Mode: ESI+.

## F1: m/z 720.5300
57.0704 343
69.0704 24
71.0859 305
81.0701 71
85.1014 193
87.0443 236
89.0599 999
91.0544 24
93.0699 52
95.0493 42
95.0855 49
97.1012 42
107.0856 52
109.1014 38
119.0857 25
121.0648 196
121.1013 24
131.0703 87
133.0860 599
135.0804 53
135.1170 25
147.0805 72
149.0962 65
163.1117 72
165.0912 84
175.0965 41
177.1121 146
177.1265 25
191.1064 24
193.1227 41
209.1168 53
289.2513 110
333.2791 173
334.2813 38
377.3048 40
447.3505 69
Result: Best ion formula, uncertain: C38H74NO11+. Retention 5.0 min.
Peak formulas, by exact mass: 333.2791 C22H37O2+; 289.2513 C20H33O+; 209.1168 C12H17O3+; 193.1227 C12H17O2+; 175.0965 C8H15O4+; 165.0912 C10H13O2+; 163.1117 C11H15O+; 149.0962 C10H13O+; 147.0805 C10H11O+; 131.0703 C6H11O3+; 121.0648 C8H9O+; 107.0856 C8H11+; 97.1012 C7H13+; 95.0855 C7H11+; 95.0493 C6H7O+; 93.0699 C7H9+; 87.0443 C4H7O2+; 85.1014 C6H13+; 81.0701 C6H9+; 71.0859 C5H11+; 57.0704 C4H9+
Candidates for C38H70O11 [M+NH4]+, with the chance of each: CCCCCCCCCCCCc1ccc(OCCOCCOCCOCCOCCOCCOCCOCCOCCOCCO)cc1 (in silico) (22%); other (78%)

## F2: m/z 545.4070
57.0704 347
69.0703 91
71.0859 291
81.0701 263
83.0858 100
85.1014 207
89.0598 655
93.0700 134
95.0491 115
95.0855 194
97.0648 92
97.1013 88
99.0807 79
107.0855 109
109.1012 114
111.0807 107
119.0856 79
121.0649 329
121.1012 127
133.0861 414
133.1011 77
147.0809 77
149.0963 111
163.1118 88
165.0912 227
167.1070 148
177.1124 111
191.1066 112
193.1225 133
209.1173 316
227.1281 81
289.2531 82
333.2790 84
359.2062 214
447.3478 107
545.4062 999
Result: Formula candidates: C30H57O8+ (score 0.19, explains 100%). Fragments with one fitting formula: 149.0963 C10H13O+, 133.1011 C10H13+, 119.0856 C9H11+, 111.0807 C7H11O+, 109.1012 C8H13+, 107.0855 C8H11+, 99.0807 C6H11O+, 97.1013 C7H13+, 95.0855 C7H11+, 93.0700 C7H9+, 89.0598 C4H9O2+, 85.1014 C6H13+, 83.0858 C6H11+, 81.0701 C6H9+, 71.0859 C5H11+, 69.0703 C5H9+, 57.0704 C4H9+. Commonly read as 89.0598 (polyethylene glycol unit), though other structures fit. Retention 5.0 min.

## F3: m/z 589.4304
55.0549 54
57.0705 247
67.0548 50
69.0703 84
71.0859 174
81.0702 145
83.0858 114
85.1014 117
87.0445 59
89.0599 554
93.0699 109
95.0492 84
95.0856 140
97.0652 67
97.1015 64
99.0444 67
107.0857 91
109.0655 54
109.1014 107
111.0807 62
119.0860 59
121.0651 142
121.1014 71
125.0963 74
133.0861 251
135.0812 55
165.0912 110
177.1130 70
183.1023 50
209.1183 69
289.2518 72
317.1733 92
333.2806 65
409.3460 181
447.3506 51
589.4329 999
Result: Formula candidates: C32H61O9+ (score 0.52, explains 100%). Top candidate: [M+H]+ of C32H60O9. Assuming C32H61O9+: peaks explained: 409.3460 C29H45O+, 317.1733 C19H25O4+, 289.2518 C20H33O+, 209.1183 C12H17O3+, 183.1023 C10H15O3+, 165.0912 C10H13O2+, 121.0651 C8H9O+, 119.0860 C9H11+, 111.0807 C7H11O+, 109.1014 C8H13+, 109.0655 C7H9O+, 107.0857 C8H11+, 99.0444 C5H7O2+, 97.1015 C7H13+, 97.0652 C6H9O+, 95.0856 C7H11+, 95.0492 C6H7O+, 93.0699 C7H9+, 87.0445 C4H7O2+, 85.1014 C6H13+, 83.0858 C6H11+, 81.0702 C6H9+, 71.0859 C5H11+, 69.0703 C5H9+, 67.0548 C5H7+, 57.0705 C4H9+, 55.0549 C4H7+. Retention 4.9 min.

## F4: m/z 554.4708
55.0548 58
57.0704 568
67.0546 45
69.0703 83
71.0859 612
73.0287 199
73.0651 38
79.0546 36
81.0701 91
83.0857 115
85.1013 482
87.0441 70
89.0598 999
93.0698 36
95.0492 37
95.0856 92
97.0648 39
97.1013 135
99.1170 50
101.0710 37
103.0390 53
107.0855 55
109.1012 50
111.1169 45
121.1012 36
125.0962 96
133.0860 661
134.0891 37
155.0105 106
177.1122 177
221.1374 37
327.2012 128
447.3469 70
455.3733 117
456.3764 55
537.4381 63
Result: Fragments with one fitting formula: 109.1012 C8H13+, 107.0855 C8H11+, 103.0390 C4H7O3+, 97.1013 C7H13+, 95.0856 C7H11+, 89.0598 C4H9O2+, 87.0441 C4H7O2+, 85.1013 C6H13+, 83.0857 C6H11+, 81.0701 C6H9+, 73.0287 C3H5O2+, 71.0859 C5H11+, 69.0703 C5H9+, 57.0704 C4H9+, 55.0548 C4H7+. Commonly read as 89.0598 (polyethylene glycol unit), though other structures fit. Retention 5.0 min.

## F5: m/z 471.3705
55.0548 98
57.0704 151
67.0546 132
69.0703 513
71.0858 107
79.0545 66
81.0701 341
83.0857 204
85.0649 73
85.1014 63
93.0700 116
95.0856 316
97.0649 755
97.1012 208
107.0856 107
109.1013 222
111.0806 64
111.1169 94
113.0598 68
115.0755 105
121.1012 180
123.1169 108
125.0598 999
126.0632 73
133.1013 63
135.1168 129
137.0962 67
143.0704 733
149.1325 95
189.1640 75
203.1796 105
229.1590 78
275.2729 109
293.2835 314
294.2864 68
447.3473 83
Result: Formula candidates: C27H51O6+ (score 0.34, explains 100%). Fragments with one fitting formula: 149.1325 C11H17+, 135.1168 C10H15+, 133.1013 C10H13+, 123.1169 C9H15+, 111.1169 C8H15+, 109.1013 C8H13+, 107.0856 C8H11+, 97.1012 C7H13+, 95.0856 C7H11+, 93.0700 C7H9+, 85.1014 C6H13+, 83.0857 C6H11+, 81.0701 C6H9+, 79.0545 C6H7+, 71.0858 C5H11+, 69.0703 C5H9+, 67.0546 C5H7+, 57.0704 C4H9+, 55.0548 C4H7+. Retention 4.9 min.

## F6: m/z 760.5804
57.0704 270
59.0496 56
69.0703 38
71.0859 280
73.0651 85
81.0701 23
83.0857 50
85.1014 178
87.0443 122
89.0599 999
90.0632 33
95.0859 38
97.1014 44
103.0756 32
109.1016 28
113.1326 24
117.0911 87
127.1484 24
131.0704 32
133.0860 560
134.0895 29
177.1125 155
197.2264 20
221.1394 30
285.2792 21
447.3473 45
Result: [M+NH4]+ of C38H78O13; a weak lead is CCCCCCCCCCCCCCOCCOCCOCCOCCOCCOCCOCCOCCOCCOCCOCCOCCO or something close to it. Likely class: Organooxygen compounds. Retention 5.0 min.
Peak formulas, by exact mass: 177.1125 C8H17O4+; 133.0860 C6H13O3+; 117.0911 C6H13O2+; 97.1014 C7H13+; 89.0599 C4H9O2+; 87.0443 C4H7O2+; 85.1014 C6H13+; 83.0857 C6H11+; 73.0651 C4H9O+; 71.0859 C5H11+; 59.0496 C3H7O+; 57.0704 C4H9+
Candidates for C38H78O13 [M+NH4]+, with the chance of each: CCCCCCCCCCCCCCOCCOCCOCCOCCOCCOCCOCCOCCOCCOCCOCCOCCO (52%); other (48%)

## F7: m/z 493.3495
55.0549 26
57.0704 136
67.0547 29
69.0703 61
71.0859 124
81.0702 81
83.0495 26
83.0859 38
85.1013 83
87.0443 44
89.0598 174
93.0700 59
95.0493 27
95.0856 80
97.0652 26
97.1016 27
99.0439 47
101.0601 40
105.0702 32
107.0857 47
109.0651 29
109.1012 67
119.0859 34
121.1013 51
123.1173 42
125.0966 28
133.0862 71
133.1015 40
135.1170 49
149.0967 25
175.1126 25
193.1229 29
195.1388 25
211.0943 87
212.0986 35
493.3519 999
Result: Formula candidates: C29H49O6+ (score 0.21, explains 94%). Fragments with one fitting formula: 149.0967 C10H13O+, 135.1170 C10H15+, 133.1015 C10H13+, 133.0862 C6H13O3+, 123.1173 C9H15+, 119.0859 C9H11+, 109.1012 C8H13+, 109.0651 C7H9O+, 107.0857 C8H11+, 105.0702 C8H9+, 101.0601 C5H9O2+, 97.1016 C7H13+, 97.0652 C6H9O+, 95.0856 C7H11+, 93.0700 C7H9+, 89.0598 C4H9O2+, 87.0443 C4H7O2+, 85.1013 C6H13+, 83.0859 C6H11+, 83.0495 C5H7O+, 81.0702 C6H9+, 71.0859 C5H11+, 69.0703 C5H9+, 67.0547 C5H7+, 57.0704 C4H9+, 55.0549 C4H7+. Commonly read as 133.0862 (polyethylene glycol unit), 89.0598 (polyethylene glycol unit), though other structures fit. Retention 4.9 min.

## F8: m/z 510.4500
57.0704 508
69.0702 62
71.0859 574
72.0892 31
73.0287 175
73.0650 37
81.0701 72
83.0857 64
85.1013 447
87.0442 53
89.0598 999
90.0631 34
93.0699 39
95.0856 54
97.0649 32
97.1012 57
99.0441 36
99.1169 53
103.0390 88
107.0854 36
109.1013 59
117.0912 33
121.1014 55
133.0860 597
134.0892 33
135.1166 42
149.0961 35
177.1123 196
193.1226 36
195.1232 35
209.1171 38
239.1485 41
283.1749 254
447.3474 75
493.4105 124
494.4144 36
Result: Fragments with one fitting formula: 109.1013 C8H13+, 103.0390 C4H7O3+, 99.1169 C7H15+, 97.1012 C7H13+, 95.0856 C7H11+, 89.0598 C4H9O2+, 87.0442 C4H7O2+, 85.1013 C6H13+, 83.0857 C6H11+, 81.0701 C6H9+, 73.0287 C3H5O2+, 71.0859 C5H11+, 69.0702 C5H9+, 57.0704 C4H9+. Commonly read as 89.0598 (polyethylene glycol unit), though other structures fit. Retention 5.0 min.

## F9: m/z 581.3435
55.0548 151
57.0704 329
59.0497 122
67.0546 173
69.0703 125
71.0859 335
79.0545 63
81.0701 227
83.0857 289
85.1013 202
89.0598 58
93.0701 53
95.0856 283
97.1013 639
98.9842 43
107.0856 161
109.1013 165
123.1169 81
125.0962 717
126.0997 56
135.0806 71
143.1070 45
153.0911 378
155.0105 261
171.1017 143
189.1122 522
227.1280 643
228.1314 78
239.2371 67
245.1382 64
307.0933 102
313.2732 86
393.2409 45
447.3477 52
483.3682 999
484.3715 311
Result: Likely the lipid PA 25:1;O2 (C28H53O10P, [M+H]+). Retention 5.0 min.
Peak formulas, by exact mass: 483.3682 C28H51O6+; 393.2409 C19H38O6P+; 313.2732 C19H37O3+; 307.0933 C12H20O7P+; 245.1382 C12H21O5+; 239.2371 C16H31O+; 227.1280 C12H19O4+; 189.1122 C9H17O4+; 171.1017 C9H15O3+; 155.0105 C3H8O5P+; 153.0911 C9H13O2+; 143.1070 C8H15O2+; 123.1169 C9H15+; 109.1013 C8H13+; 107.0856 C8H11+; 98.9842 H4O4P+; 97.1013 C7H13+; 95.0856 C7H11+; 93.0701 C7H9+; 89.0598 C4H9O2+; 85.1013 C6H13+; 83.0857 C6H11+; 81.0701 C6H9+; 79.0545 C6H7+; 71.0859 C5H11+; 69.0703 C5H9+; 67.0546 C5H7+; 59.0497 C3H7O+; 57.0704 C4H9+; 55.0548 C4H7+

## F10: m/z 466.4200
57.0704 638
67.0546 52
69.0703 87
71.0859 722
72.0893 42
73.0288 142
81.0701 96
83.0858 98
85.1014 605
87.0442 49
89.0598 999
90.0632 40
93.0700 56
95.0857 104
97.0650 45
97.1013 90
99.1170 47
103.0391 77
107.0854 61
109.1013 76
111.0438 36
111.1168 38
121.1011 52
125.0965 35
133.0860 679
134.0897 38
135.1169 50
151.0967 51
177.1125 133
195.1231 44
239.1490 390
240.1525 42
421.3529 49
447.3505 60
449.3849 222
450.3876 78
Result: Fragments with one fitting formula: 109.1013 C8H13+, 107.0854 C8H11+, 103.0391 C4H7O3+, 97.1013 C7H13+, 95.0857 C7H11+, 93.0700 C7H9+, 89.0598 C4H9O2+, 85.1014 C6H13+, 83.0858 C6H11+, 81.0701 C6H9+, 73.0288 C3H5O2+, 71.0859 C5H11+, 69.0703 C5H9+, 67.0546 C5H7+, 57.0704 C4H9+. Commonly read as 89.0598 (polyethylene glycol unit), though other structures fit. Retention 5.0 min.

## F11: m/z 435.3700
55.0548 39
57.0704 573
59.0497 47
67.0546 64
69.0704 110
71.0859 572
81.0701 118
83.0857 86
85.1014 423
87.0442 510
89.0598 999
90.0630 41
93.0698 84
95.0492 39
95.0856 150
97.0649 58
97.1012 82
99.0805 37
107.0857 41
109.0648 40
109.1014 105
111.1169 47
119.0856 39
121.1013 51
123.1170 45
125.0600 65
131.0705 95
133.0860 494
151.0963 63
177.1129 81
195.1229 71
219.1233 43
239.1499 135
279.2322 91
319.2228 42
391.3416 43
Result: [M+H]+ of C24H50O6; a weak lead is CCCCCCCCCCCCCCOCCOCCOCCOCCOCCO or something close to it. Likely class: Organooxygen compounds. Retention 4.9 min.
Peak formulas, by exact mass: 391.3416 C22H47O5+; 239.1499 C10H23O6+; 219.1233 C10H19O5+; 195.1229 C8H19O5+; 151.0963 C6H15O4+; 131.0705 C6H11O3+; 125.0600 C7H9O2+; 123.1170 C9H15+; 111.1169 C8H15+; 109.1014 C8H13+; 107.0857 C8H11+; 97.1012 C7H13+; 97.0649 C6H9O+; 95.0856 C7H11+; 93.0698 C7H9+; 87.0442 C4H7O2+; 85.1014 C6H13+; 83.0857 C6H11+; 81.0701 C6H9+; 71.0859 C5H11+; 69.0704 C5H9+; 67.0546 C5H7+; 59.0497 C3H7O+; 57.0704 C4H9+
Candidates for C24H50O6 [M+H]+, with the chance of each: CCCCCCCCCCCCCCOCCOCCOCCOCCOCCO (51%); other (49%)

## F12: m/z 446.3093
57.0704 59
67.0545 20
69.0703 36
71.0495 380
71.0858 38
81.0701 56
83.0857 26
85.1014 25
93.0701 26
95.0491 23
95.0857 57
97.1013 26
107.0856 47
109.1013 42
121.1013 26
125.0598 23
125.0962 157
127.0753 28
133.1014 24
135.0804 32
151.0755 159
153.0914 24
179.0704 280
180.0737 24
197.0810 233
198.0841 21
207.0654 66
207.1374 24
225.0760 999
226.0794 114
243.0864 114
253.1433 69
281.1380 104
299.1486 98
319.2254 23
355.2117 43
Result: Ion C23H44NO7+, likely [M+NH4]+ of C23H40O7; structure open. Retention 4.9 min.
Peak formulas, by exact mass: 243.0864 C11H15O6+; 225.0760 C11H13O5+; 207.0654 C11H11O4+; 197.0810 C10H13O4+; 179.0704 C10H11O3+; 151.0755 C9H11O2+; 109.1013 C8H13+; 107.0856 C8H11+; 95.0857 C7H11+; 81.0701 C6H9+; 71.0495 C4H7O+; 57.0704 C4H9+

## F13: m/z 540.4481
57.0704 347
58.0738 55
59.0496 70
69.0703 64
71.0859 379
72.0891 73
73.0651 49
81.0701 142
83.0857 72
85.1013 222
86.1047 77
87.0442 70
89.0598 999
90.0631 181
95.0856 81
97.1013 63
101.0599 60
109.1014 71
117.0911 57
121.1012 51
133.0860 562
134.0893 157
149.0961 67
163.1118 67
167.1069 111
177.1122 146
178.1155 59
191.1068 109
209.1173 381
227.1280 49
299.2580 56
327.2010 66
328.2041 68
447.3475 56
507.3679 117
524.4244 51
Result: Ion C28H62NO8+, likely [M+NH4]+ of C28H58O8; structure open. This scan alone may not settle the call. Retention 5.0 min.
Peak formulas, by exact mass: 327.2010 C14H31O8+; 227.1280 C12H19O4+; 209.1173 C12H17O3+; 191.1068 C12H15O2+; 167.1069 C10H15O2+; 163.1118 C11H15O+; 149.0961 C10H13O+; 117.0911 C6H13O2+; 109.1014 C8H13+; 101.0599 C5H9O2+; 97.1013 C7H13+; 95.0856 C7H11+; 87.0442 C4H7O2+; 85.1013 C6H13+; 83.0857 C6H11+; 81.0701 C6H9+; 73.0651 C4H9O+; 71.0859 C5H11+; 69.0703 C5H9+; 59.0496 C3H7O+; 57.0704 C4H9+
Candidates for C28H58O8 [M+NH4]+, with the chance of each: CCCCCCCCCCCCCCOCCOCCOCCOCCOCCOCCOCCO (21%); CCCCCCCCCCCCOCC(C)OCC(C)OCCOCCOCCOCCOCCO (12%); CCCCCCCCCCCCCOCC(C)OCCOCCOCCOCCOCCOCCO (7%); other (60%)

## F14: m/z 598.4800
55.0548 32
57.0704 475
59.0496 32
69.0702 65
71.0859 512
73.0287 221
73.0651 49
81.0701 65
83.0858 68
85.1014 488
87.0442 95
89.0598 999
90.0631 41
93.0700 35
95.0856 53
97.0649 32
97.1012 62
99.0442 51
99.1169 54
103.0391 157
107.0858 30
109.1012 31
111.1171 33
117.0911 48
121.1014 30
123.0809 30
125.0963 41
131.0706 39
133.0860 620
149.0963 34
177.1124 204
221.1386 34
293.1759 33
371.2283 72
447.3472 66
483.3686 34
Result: Fragments with one fitting formula: 103.0391 C4H7O3+, 99.1169 C7H15+, 97.1012 C7H13+, 95.0856 C7H11+, 89.0598 C4H9O2+, 87.0442 C4H7O2+, 85.1014 C6H13+, 83.0858 C6H11+, 81.0701 C6H9+, 73.0287 C3H5O2+, 71.0859 C5H11+, 69.0702 C5H9+, 57.0704 C4H9+. Commonly read as 89.0598 (polyethylene glycol unit), though other structures fit. Retention 4.9 min.

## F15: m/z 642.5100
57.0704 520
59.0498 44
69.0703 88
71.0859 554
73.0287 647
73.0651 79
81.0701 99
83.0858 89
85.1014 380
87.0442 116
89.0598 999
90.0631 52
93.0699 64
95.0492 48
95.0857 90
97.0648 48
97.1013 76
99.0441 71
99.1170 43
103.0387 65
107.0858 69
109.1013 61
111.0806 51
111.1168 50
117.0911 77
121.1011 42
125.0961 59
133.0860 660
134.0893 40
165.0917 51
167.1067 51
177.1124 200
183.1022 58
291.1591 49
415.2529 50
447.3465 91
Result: Best ion formula, uncertain: C40H68NO5+. Retention 5.0 min.
Peak formulas, by exact mass: 447.3465 C28H47O4+; 291.1591 C17H23O4+; 183.1022 C10H15O3+; 167.1067 C10H15O2+; 165.0917 C10H13O2+; 117.0911 C6H13O2+; 111.1168 C8H15+; 111.0806 C7H11O+; 109.1013 C8H13+; 107.0858 C8H11+; 103.0387 C4H7O3+; 99.1170 C7H15+; 99.0441 C5H7O2+; 97.1013 C7H13+; 97.0648 C6H9O+; 95.0857 C7H11+; 95.0492 C6H7O+; 93.0699 C7H9+; 87.0442 C4H7O2+; 85.1014 C6H13+; 83.0858 C6H11+; 81.0701 C6H9+; 73.0651 C4H9O+; 73.0287 C3H5O2+; 71.0859 C5H11+; 69.0703 C5H9+; 59.0498 C3H7O+; 57.0704 C4H9+

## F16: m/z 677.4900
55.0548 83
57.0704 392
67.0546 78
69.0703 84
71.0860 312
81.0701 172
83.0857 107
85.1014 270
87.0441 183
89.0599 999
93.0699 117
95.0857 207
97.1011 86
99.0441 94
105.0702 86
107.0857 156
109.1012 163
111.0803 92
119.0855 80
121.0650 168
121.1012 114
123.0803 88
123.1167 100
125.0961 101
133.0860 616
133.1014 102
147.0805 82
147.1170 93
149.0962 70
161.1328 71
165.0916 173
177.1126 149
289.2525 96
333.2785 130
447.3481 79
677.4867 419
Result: Fragments with one fitting formula: 161.1328 C12H17+, 147.1170 C11H15+, 133.1014 C10H13+, 123.1167 C9H15+, 121.0650 C8H9O+, 119.0855 C9H11+, 109.1012 C8H13+, 107.0857 C8H11+, 105.0702 C8H9+, 97.1011 C7H13+, 95.0857 C7H11+, 93.0699 C7H9+, 89.0599 C4H9O2+, 87.0441 C4H7O2+, 85.1014 C6H13+, 83.0857 C6H11+, 81.0701 C6H9+, 71.0860 C5H11+, 69.0703 C5H9+, 67.0546 C5H7+, 57.0704 C4H9+, 55.0548 C4H7+. Commonly read as 89.0599 (polyethylene glycol unit), though other structures fit. Retention 4.9 min.

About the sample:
Source: Homo sapiens
MS platform: Q Exactive
Method: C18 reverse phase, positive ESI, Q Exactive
Extract: ethanol-water (9:1)
Time: day 4
Material: arm skin swab
